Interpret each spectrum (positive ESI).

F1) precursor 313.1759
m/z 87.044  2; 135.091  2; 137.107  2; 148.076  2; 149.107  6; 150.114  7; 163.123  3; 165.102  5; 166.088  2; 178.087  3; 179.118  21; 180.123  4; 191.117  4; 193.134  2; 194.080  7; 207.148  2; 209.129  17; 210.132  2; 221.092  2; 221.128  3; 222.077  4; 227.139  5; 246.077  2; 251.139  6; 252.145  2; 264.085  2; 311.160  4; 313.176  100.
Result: By mass alone: 149.107 C9H13N2+, 87.044 C4H7O2+. Formula candidates: C15H25N2O5+ (score 0.45, explains 92%). RT = 24 s

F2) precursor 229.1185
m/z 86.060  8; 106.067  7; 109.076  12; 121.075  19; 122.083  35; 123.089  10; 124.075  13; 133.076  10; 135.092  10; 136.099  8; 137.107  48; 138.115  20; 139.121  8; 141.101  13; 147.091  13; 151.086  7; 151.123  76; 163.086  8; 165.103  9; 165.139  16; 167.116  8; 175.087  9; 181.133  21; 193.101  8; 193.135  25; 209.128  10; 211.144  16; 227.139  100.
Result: Likely formula C10H16N2O4 ([M+H]+, ion C10H17N2O4+). Confidence 0.96. RT = 25 s.
Peaks: 175.087 = C10H11N2O+ (3 H2O lost) | 163.086 = C9H11N2O+ (CH6O3 lost) | 151.123 = C9H15N2+ (CH2O4 lost) | 151.086 = C8H11N2O+ (C2H6O3 lost) | 147.091 = C9H11N2+ (CH6O4 lost) | 141.101 = C7H13N2O+ (C3H4O3 lost) | 137.107 = C8H13N2+ (C2H4O4 lost) | 135.092 = C8H11N2+ (C2H6O4 lost) | 133.076 = C8H9N2+ (C2H8O4 lost) | 124.075 = C7H10NO+ (C3H7NO3 lost) | 122.083 = C7H10N2+• | 121.075 = C7H9N2+ (C3H8O4 lost) | 109.076 = C6H9N2+ (C4H8O4 lost) | 86.060 = C4H8NO+ (C6H9NO3 lost)
Structure candidates for C10H16N2O4 [M+H]+, most likely first: 1-(5,6-dimethylpyrazin-2-yl)butane-1,2,3,4-tetrol, Cc1ncc(C(O)C(O)C(O)CO)nc1C 0.11 | 1-(5-ethylpyrazin-2-yl)butane-1,2,3,4-tetrol, CCc1cnc(C(O)C(O)C(O)CO)cn1 0.05 | other 0.84

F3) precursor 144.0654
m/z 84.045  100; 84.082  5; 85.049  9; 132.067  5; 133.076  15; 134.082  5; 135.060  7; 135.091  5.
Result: Likely Methyl L-pyroglutamate, COC(=O)C1CCC(O)=N1 (C6H9NO3, [M+H]+). Confidence 0.72. RT = 32 s.
Peaks: 84.045 = C4H6NO+ (piece *C1CCC(O)=N1)
Structure candidates for C6H9NO3 [M+H]+, most likely first: Methyl L-pyroglutamate, COC(=O)C1CCC(O)=N1 0.72 | other 0.28

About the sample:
Species: Solanum tuberosum
Mass spectrometer: maXis
Preparation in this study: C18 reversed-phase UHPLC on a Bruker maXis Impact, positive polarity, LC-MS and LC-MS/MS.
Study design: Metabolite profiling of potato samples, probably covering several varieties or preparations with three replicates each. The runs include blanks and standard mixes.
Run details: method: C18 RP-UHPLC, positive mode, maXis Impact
Study: Food potato 2018
Repository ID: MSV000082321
